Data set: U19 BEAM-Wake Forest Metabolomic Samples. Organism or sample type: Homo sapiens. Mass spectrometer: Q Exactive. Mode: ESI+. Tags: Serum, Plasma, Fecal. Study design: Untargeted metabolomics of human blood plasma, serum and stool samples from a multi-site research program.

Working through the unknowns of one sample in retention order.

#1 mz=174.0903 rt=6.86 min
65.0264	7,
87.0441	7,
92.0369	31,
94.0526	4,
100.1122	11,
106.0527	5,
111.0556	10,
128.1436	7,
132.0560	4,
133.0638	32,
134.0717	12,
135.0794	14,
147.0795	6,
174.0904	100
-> Precursor loses HCN to 147.0795. Fragments with one fitting formula: 134.0717 C7H8N3+, 132.0560 C7H6N3+, 100.1122 C6H14N+. No formula scored well. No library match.

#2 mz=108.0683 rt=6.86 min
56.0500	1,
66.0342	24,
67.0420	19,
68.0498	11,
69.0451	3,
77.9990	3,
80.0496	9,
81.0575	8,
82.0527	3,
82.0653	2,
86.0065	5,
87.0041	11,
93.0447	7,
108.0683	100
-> Precursor loses HCN to 81.0575. Fragments with one fitting formula: 93.0447 C5H5N2+, 80.0496 C5H6N+, 69.0451 C3H5N2+, 68.0498 C4H6N+, 66.0342 C4H4N+. No formula scored well. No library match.

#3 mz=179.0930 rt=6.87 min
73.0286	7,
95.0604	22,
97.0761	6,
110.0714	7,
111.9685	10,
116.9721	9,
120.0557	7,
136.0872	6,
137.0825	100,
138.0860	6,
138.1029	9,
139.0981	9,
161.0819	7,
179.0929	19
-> Ion C8H11N4O+, likely [M+H]+ of C8H10N4O; structure open. (p = 0.83).
Assigned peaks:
179.0929 precursor
161.0819 C8H9N4+
137.0825 C6H9N4+
136.0872 C7H10N3+
120.0557 C6H6N3+
110.0714 C5H8N3+
97.0761 C5H9N2+
95.0604 C5H7N2+

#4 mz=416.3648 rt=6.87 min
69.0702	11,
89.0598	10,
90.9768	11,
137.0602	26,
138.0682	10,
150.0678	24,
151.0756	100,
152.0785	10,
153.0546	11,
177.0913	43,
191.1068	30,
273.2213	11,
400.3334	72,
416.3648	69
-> Fragments with one fitting formula: 153.0546 C8H9O3+, 151.0756 C9H11O2+, 137.0602 C8H9O2+, 89.0598 C4H9O2+, 69.0702 C5H9+. No formula scored well. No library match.

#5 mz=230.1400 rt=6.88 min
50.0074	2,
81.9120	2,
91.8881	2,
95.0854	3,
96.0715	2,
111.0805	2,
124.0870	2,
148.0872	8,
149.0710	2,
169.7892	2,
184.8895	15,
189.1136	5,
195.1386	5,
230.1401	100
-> Composition C12H16N5+; not identified further. This scan alone may not settle the call.

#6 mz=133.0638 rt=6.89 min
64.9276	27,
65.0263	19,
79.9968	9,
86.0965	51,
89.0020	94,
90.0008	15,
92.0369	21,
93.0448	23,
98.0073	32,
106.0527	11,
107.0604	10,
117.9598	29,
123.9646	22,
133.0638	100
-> Precursor loses HCN to 106.0527. Fragments with one fitting formula: 93.0448 C5H5N2+, 86.0965 C5H12N+. No formula scored well. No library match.

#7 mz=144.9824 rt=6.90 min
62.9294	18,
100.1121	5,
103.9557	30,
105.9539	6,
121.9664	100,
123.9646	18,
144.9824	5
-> Likely inorganic or metal-containing ion. (p = 0.80)

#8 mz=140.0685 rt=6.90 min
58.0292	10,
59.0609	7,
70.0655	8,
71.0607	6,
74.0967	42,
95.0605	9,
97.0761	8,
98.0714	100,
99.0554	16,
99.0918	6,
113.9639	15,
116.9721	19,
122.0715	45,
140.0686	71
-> Fragments with one fitting formula: 99.0554 C4H7N2O+, 98.0714 C4H8N3+, 95.0605 C5H7N2+, 71.0607 C3H7N2+, 70.0655 C4H8N+, 59.0609 C2H7N2+, 58.0292 C2H4NO+. No formula scored well. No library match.

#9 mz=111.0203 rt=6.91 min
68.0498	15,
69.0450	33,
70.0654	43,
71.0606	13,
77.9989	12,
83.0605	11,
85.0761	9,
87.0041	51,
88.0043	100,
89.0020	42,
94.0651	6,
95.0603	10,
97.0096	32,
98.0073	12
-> No formula scored well. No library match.

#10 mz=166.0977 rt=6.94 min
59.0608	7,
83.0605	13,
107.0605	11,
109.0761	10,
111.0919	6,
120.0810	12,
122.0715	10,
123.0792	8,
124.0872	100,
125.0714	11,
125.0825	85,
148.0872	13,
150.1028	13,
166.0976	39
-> Ion C8H12N3O+, likely [M+H]+ of C8H11N3O; structure open. (p = 0.87).
Possible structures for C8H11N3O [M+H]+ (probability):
N-(2,5-dimethylpyrimidin-4-yl)acetamide, CC(=O)Nc1nc(C)ncc1C (in silico), p=0.09
CC(=O)Nc1cnc(C)nc1C (in silico), p=0.04
CC(=O)Nc1nc(C)cnc1C (in silico), p=0.04
something else, p=0.83
Assigned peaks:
166.0976 precursor
148.0872 C8H10N3+
125.0714 C6H9N2O+
124.0872 C6H10N3+
122.0715 C6H8N3+
111.0919 C6H11N2+
109.0761 C6H9N2+
107.0605 C6H7N2+
83.0605 C4H7N2+
59.0608 C2H7N2+

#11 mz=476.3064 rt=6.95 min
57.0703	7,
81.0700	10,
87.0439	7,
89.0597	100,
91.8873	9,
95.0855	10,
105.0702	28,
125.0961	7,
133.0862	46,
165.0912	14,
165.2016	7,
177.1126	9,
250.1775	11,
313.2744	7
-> [M+NH4]+ of C20H42O11, probably decaethylene glycol, OCCOCCOCCOCCOCCOCCOCCOCCOCCOCCO. Class: Organooxygen compounds. (p = 0.78).
Possible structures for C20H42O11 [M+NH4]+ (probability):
decaethylene glycol, OCCOCCOCCOCCOCCOCCOCCOCCOCCOCCO, p=0.78
something else, p=0.22
Assigned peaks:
313.2744 C19H37O3+
177.1126 C8H17O4+ (*CCOCCOCCOCCO)
165.0912 C10H13O2+
133.0862 C6H13O3+ (*CCOCCOCCO)
125.0961 C8H13O+
105.0702 C8H9+
95.0855 C7H11+
89.0597 C4H9O2+ (*CCOCCO)
87.0439 C4H7O2+
81.0700 C6H9+
57.0703 C4H9+

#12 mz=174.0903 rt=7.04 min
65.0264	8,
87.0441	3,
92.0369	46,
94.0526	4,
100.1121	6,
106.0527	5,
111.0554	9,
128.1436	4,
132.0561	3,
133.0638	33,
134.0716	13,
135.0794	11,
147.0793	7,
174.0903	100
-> Precursor loses HCN to 147.0793. Fragments with one fitting formula: 134.0716 C7H8N3+, 132.0561 C7H6N3+, 100.1121 C6H14N+. No formula scored well. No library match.

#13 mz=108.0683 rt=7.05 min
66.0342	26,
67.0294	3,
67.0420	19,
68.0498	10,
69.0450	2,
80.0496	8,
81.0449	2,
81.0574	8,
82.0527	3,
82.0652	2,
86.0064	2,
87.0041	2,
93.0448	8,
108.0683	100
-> Precursor loses HCN to 81.0574. Fragments with one fitting formula: 93.0448 C5H5N2+, 81.0449 C4H5N2+, 80.0496 C5H6N+, 69.0450 C3H5N2+, 68.0498 C4H6N+, 67.0294 C3H3N2+, 66.0342 C4H4N+. No formula scored well. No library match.

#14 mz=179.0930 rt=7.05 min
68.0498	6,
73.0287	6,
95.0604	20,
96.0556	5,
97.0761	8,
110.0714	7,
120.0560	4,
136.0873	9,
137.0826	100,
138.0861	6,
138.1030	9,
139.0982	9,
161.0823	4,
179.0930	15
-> Ion C8H11N4O+, likely [M+H]+ of C8H10N4O; structure open. (p = 0.83).
Assigned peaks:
179.0930 precursor
161.0823 C8H9N4+
137.0826 C6H9N4+
136.0873 C7H10N3+
120.0560 C6H6N3+
110.0714 C5H8N3+
97.0761 C5H9N2+
96.0556 C4H6N3+
95.0604 C5H7N2+
68.0498 C4H6N+

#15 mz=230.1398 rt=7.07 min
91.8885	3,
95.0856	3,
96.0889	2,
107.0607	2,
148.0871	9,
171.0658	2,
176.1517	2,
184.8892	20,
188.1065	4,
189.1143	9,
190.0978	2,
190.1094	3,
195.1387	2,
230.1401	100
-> Tentative composition C12H16N5+. This scan alone may not settle the call. (p = 0.79).
Assigned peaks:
230.1401 precursor
190.1094 C9H12N5+
189.1143 C10H13N4+
188.1065 C10H12N4+•
171.0658 C9H7N4+
148.0871 C8H10N3+
107.0607 C6H7N2+
95.0856 C7H11+
